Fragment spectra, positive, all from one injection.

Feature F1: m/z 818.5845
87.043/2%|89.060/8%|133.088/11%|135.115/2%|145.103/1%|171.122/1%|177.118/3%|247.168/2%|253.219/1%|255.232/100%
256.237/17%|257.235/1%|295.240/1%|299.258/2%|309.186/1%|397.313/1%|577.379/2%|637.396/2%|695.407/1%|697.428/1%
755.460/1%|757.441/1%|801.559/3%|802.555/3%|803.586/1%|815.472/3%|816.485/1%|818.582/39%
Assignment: Assigned ions: 255.232 C16H31O2+, 89.060 C4H9O2+. [M+NH4]+ of C40H80O15; probably CCCCCCCCCCCCCC(=O)OCCOCCOCCOCCOCCOCCOCCOCCOCCOCCOCCOCCOCCO or a near isomer. Class: Fatty Acyls. (p = 0.77). RT 6.8 min.
Candidates for C40H80O15 [M+NH4]+, with the chance of each: CCCCCCCCCCCCCC(=O)OCCOCCOCCOCCOCCOCCOCCOCCOCCOCCOCCOCCOCCO 77%; not listed 23%

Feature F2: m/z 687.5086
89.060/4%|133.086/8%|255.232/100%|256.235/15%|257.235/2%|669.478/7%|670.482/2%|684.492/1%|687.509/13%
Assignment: Best ion formula, uncertain: C35H73O12+. The selected precursor is its M+2 isotope peak. (p = 0.71). RT 6.8 min.

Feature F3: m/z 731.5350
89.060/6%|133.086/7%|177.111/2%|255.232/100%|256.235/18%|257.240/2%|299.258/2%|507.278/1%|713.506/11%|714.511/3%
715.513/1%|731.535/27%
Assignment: Best ion formula, uncertain: C37H77O13+. The selected precursor is its M+2 isotope peak. (p = 0.73). RT 6.8 min.

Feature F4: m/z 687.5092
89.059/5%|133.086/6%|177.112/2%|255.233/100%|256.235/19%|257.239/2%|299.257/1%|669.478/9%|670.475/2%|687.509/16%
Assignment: Best ion formula, uncertain: C35H73O12+. Class: Organooxygen compounds. The selected precursor is its M+2 isotope peak. (p = 0.72). RT 6.9 min.

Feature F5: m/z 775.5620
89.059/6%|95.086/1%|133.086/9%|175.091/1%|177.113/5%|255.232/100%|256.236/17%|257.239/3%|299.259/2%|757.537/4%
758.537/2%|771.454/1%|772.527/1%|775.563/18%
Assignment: Best ion formula, uncertain: C39H81O14+. The selected precursor is its M+2 isotope peak. (p = 0.63). RT 6.9 min.

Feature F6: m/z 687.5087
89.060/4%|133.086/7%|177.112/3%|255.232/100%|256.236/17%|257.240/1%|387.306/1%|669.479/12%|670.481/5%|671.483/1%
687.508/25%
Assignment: Ion C35H73O12+, likely [M+H]+ of C35H72O12; structure open. Class: Organooxygen compounds. The selected precursor is its M+2 isotope peak. (p = 0.71). RT 6.9 min.

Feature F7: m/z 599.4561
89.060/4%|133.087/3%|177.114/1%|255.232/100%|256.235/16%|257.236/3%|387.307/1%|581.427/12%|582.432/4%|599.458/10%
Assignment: Best ion formula, uncertain: C31H65O10+. The selected precursor is its M+2 isotope peak. (p = 0.75). RT 6.9 min.

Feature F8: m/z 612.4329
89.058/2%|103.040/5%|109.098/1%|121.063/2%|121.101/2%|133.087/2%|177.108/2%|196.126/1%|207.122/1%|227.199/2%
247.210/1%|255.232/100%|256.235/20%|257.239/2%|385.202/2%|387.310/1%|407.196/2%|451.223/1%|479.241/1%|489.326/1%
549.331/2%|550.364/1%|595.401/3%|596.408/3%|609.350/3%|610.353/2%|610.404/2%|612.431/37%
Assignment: Fragment formulas: 255.232 C16H31O2+, 103.040 C4H7O3+. Ion C30H62NO11+, likely [M+NH4]+ of C30H58O11; structure open. (p = 0.77). RT 6.9 min.
Candidates for C30H58O11 [M+NH4]+, with the chance of each: CCCCCCCCCCCCCC(=O)OCCOCCOCCOCCOCCOCCOCCOCC(=O)O (in silico) 20%; not listed 80%

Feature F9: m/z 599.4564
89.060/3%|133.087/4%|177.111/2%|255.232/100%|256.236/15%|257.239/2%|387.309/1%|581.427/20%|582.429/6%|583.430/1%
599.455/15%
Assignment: Best ion formula, uncertain: C31H65O10+. The selected precursor is its M+2 isotope peak. (p = 0.68). RT 6.9 min.

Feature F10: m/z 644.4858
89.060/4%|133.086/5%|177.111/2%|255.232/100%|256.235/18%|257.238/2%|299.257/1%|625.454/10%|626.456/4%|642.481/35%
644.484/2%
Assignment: Best ion formula, uncertain: C34H71KNO7+. This ion alone may not settle the call. (p = 0.74). RT 6.9 min.

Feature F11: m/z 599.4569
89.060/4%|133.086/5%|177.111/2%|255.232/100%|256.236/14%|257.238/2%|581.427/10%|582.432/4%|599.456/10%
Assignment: Best ion formula, uncertain: C31H65O10+. The selected precursor is its M+2 isotope peak. (p = 0.54). RT 6.9 min.

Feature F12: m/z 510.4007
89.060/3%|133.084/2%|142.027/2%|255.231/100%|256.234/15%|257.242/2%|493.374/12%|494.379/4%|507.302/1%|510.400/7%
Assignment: Losses from the precursor: NH3 to 493.374. Assigned ions: 493.374 C26H53O8+, 255.231 C16H31O2+. Tentatively CCCCCCCCCCCCCC(=O)OCCOCCOCCOCCOCCOCCO or a related isomer (C26H52O8, [M+NH4]+). Class: Fatty Acyls. (p = 0.60). RT 6.9 min.
Candidates for C26H52O8 [M+NH4]+, with the chance of each: CCCCCCCCCCCCCC(=O)OCCOCCOCCOCCOCCOCCO 60%; not listed 40%

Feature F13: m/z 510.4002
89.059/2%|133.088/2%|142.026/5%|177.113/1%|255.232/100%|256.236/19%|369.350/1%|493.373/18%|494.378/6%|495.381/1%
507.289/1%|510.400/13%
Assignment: Losses from the precursor: NH3 to 493.373. Fragments: 493.373 C26H53O8+, 255.232 C16H31O2+. Tentatively CCCCCCCCCCCCCC(=O)OCCOCCOCCOCCOCCOCCO or a related isomer (C26H52O8, [M+NH4]+). Class: Fatty Acyls. (p = 0.60). RT 6.9 min.
Candidates for C26H52O8 [M+NH4]+, with the chance of each: CCCCCCCCCCCCCC(=O)OCCOCCOCCOCCOCCOCCO 60%; not listed 40%

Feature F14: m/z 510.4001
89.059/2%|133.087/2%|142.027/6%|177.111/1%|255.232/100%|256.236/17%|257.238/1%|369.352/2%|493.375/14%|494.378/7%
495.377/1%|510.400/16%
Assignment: Losses from the precursor: NH3 to 493.375. Fragment formulas: 493.375 C26H53O8+, 255.232 C16H31O2+. Tentatively CCCCCCCCCCCCCC(=O)OCCOCCOCCOCCOCCOCCO or a related isomer (C26H52O8, [M+NH4]+). Class: Fatty Acyls. (p = 0.60). RT 6.9 min.
Candidates for C26H52O8 [M+NH4]+, with the chance of each: CCCCCCCCCCCCCC(=O)OCCOCCOCCOCCOCCOCCO 60%; not listed 40%

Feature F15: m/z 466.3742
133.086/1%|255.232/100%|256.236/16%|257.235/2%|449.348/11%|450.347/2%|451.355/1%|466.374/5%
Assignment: Losses from the precursor: NH3 to 449.348. Main product ions: 449.348 C24H49O7+, 255.232 C16H31O2+. Tentatively CCCCCCCCCCCCCC(=O)OCCOCCOCCOCCOCCO or a related isomer (C24H48O7, [M+NH4]+). (p = 0.67). RT 7.0 min.
Candidates for C24H48O7 [M+NH4]+, with the chance of each: CCCCCCCCCCCCCC(=O)OCCOCCOCCOCCOCCO 67%; not listed 33%

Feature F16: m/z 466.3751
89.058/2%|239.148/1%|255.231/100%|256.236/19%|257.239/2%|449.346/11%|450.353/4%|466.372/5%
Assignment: Losses from the precursor: NH3 to 449.346. Assigned ions: 449.346 C24H49O7+, 255.231 C16H31O2+. Tentatively CCCCCCCCCCCCCC(=O)OCCOCCOCCOCCOCCO or a related isomer (C24H48O7, [M+NH4]+). (p = 0.67). RT 7.0 min.
Candidates for C24H48O7 [M+NH4]+, with the chance of each: CCCCCCCCCCCCCC(=O)OCCOCCOCCOCCOCCO 67%; not listed 33%

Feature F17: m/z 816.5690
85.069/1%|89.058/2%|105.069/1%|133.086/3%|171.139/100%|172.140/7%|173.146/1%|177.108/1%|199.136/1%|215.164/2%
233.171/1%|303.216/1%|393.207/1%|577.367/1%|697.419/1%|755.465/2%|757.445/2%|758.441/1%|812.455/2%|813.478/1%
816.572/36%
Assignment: Tentatively CCCCCCCC(=O)OCCOCCOCCOCCOCCOCCOCCOCCOCCOCCOCCOCCOC(=O)CCCCCCC or a related isomer (C40H78O15, [M+NH4]+). This scan alone may not settle the call. (p = 0.52). RT 7.0 min.
Candidates for C40H78O15 [M+NH4]+, with the chance of each: CCCCCCCC(=O)OCCOCCOCCOCCOCCOCCOCCOCCOCCOCCOCCOCCOC(=O)CCCCCCC 39%; CCCCCCCCCC(=O)OCCOCCOCCOCCOCCOCCOCCOCCOCCOCCOCCOCCOC(=O)CCCCC 10%; CCCCC(CC)C(=O)OCCOCCOCCOCCOCCOCCOCCOCCOCCOCCOCCOCCOC(=O)C(CC)CCCC 10%; CCCCCCCC(=O)OCCOCCOCCOCCOCCOCCOCCOCCOCCOCCOCCOCCOC(=O)C(CC)CCCC 8%; not listed 33%

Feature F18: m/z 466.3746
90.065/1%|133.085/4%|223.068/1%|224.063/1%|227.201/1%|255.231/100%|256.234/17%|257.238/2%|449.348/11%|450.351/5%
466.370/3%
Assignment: Losses from the precursor: NH3 to 449.348. Tentatively CCCCCCCCCCCCCC(=O)OCCOCCOCCOCCOCCO or a related isomer (C24H48O7, [M+NH4]+). (p = 0.67). RT 7.0 min.
Candidates for C24H48O7 [M+NH4]+, with the chance of each: CCCCCCCCCCCCCC(=O)OCCOCCOCCOCCOCCO 67%; not listed 33%

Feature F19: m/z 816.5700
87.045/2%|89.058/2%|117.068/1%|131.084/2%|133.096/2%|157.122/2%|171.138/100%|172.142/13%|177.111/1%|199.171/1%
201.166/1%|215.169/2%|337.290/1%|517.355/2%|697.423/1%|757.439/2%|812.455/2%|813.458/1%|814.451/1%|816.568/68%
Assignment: Tentatively CCCCCCCC(=O)OCCOCCOCCOCCOCCOCCOCCOCCOCCOCCOCCOCCOC(=O)CCCCCCC or a related isomer (C40H78O15, [M+NH4]+). This scan alone may not settle the call. (p = 0.52). RT 7.0 min.
Candidates for C40H78O15 [M+NH4]+, with the chance of each: CCCCCCCC(=O)OCCOCCOCCOCCOCCOCCOCCOCCOCCOCCOCCOCCOC(=O)CCCCCCC 35%; CCCCCCCCCC(=O)OCCOCCOCCOCCOCCOCCOCCOCCOCCOCCOCCOCCOC(=O)CCCCC 9%; CCCCC(CC)C(=O)OCCOCCOCCOCCOCCOCCOCCOCCOCCOCCOCCOCCOC(=O)C(CC)CCCC 9%; CCCCCCCC(=O)OCCOCCOCCOCCOCCOCCOCCOCCOCCOCCOCCOCCOC(=O)C(CC)CCCC 7%; not listed 40%

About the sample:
Organism: Homo sapiens
MS platform: maXis
Study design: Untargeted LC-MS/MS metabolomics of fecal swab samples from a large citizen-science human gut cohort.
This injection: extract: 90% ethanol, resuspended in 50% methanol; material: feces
Study: AmericanGut3K dataset
Tags: Fecal
